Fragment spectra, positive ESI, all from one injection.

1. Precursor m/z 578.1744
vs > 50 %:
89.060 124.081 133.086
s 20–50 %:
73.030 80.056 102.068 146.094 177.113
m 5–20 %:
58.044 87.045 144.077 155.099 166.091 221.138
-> Low-mass fragments fit 144.077 C5H10N3O2+, 89.060 C4H9O2+, 87.045 C4H7O2+. RT 4.8 min.

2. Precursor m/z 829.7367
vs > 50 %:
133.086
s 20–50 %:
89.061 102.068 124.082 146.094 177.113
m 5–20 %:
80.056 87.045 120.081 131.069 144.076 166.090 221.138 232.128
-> Low-mass fragments fit 133.086 C6H13O3+, 120.081 C8H10N+, 89.061 C4H9O2+. RT 4.8 min.

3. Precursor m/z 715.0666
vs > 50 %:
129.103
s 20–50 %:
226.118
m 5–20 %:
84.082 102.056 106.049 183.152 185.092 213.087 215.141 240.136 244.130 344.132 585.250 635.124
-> Low-mass fragments fit 129.103 C6H13N2O+, 106.049 C3H8NO3+, 102.056 C4H8NO2+, 84.082 C5H10N+. RT 2.9 min.

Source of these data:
Sample origin: Homo sapiens
Acquired on: impact
Sample metadata: clinical group: inflammatory bowel disease; material: intestinal biopsy
Accession: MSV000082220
